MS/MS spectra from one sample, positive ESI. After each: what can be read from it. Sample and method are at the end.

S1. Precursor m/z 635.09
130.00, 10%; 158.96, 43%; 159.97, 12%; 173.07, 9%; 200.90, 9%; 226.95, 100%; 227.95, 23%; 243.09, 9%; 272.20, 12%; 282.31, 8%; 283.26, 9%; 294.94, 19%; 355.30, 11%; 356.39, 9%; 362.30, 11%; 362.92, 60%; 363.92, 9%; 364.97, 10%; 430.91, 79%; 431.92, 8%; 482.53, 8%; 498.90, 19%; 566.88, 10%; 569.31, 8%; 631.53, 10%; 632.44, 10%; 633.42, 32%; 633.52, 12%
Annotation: Likely inorganic or metal-containing ion. A better scan would help confirm this. tR 12.3 min.

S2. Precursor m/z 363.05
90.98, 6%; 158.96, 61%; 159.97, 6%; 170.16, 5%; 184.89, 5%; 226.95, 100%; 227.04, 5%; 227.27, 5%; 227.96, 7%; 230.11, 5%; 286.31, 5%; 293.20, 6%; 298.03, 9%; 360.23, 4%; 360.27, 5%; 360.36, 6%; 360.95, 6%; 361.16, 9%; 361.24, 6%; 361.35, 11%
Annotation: Likely inorganic or metal-containing ion. tR 11.5 min.

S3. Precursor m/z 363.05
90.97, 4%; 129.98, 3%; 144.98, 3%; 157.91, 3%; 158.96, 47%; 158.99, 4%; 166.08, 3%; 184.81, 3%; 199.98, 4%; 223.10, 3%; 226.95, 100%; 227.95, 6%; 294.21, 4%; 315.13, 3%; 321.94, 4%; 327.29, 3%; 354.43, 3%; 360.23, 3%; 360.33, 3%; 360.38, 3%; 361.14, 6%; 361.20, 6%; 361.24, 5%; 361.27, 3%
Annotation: Likely inorganic or metal-containing ion. tR 12.0 min.

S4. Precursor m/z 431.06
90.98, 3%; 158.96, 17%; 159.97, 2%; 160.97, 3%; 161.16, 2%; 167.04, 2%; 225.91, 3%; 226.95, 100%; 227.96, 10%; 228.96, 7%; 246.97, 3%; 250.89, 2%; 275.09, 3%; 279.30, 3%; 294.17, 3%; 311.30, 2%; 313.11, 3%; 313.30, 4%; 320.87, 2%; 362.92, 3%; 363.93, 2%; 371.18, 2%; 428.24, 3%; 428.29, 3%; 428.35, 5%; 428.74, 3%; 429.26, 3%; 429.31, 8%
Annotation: Likely inorganic or metal-containing ion. tR 12.0 min.

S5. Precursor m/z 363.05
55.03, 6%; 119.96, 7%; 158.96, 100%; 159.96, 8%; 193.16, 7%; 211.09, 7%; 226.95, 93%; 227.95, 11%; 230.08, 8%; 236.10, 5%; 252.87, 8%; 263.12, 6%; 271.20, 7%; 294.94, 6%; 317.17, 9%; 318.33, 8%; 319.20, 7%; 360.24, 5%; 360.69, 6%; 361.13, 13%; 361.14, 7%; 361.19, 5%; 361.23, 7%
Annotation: Likely inorganic or metal-containing ion. tR 12.1 min.

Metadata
Species: Cyanobacteria
Acquired on: maXis
Preparation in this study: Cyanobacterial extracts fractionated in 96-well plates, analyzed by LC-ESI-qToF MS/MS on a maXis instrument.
Method: LC-ESI-qToF MS/MS, maXis
Dataset: Cyanobacteria
Repository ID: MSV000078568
